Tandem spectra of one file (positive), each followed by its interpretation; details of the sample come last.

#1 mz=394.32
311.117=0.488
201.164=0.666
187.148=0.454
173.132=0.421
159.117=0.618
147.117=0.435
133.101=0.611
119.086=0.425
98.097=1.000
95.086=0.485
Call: Best ion formula, uncertain: C28H41O+. The selected precursor is its M+1 isotope peak. RT 4.5 min.

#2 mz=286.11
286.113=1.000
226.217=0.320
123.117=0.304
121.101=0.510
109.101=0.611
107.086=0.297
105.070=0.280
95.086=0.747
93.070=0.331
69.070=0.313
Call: By mass alone: 109.101 C8H13+, 107.086 C8H11+, 105.070 C8H9+, 95.086 C7H11+, 93.070 C7H9+, 69.070 C5H9+. No formula scored well. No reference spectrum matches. RT 4.2 min.

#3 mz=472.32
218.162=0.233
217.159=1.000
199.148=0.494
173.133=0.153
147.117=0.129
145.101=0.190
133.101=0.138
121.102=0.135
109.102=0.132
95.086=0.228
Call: By mass alone: 109.102 C8H13+, 95.086 C7H11+. No formula scored well. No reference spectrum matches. RT 4.8 min.

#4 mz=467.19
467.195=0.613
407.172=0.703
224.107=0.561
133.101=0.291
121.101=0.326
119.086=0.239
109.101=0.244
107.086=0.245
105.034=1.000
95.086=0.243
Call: By mass alone: 119.086 C9H11+, 109.101 C8H13+, 107.086 C8H11+, 95.086 C7H11+. No formula scored well. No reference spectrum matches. RT 4.7 min.

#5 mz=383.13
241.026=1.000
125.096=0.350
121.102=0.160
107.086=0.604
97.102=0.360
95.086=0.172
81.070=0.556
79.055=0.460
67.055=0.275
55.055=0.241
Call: By mass alone: 125.096 C8H13O+, 107.086 C8H11+, 97.102 C7H13+, 95.086 C7H11+, 81.070 C6H9+, 79.055 C6H7+, 67.055 C5H7+. No formula scored well. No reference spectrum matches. RT 4.1 min.

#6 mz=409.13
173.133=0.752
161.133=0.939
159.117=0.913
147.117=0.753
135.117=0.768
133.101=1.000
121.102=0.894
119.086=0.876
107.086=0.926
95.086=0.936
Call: By mass alone: 119.086 C9H11+, 107.086 C8H11+, 95.086 C7H11+. No formula scored well. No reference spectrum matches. RT 4.3 min.

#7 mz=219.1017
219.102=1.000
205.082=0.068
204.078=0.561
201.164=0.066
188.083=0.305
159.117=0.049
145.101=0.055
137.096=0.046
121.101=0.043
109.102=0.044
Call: By mass alone: 137.096 C9H13O+, 109.102 C8H13+. No formula scored well. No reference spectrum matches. RT 4.3 min.

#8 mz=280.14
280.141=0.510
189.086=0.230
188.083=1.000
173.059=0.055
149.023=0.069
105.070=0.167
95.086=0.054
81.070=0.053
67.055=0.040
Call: By mass alone: 81.070 C6H9+. No formula scored well. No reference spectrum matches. RT 4.4 min.

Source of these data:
Source: Euphorbiaceae
Instrument: Q-Exactive Plus
Preparation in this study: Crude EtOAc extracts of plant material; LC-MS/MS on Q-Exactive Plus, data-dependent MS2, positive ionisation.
This injection: setting: New Caledonia; method: Q-Exactive Plus, ddMS2, positive mode; extract: ethyl acetate; material: plant crude extract
Data set: New Caledonian Euphorbiaceae part2
Accession: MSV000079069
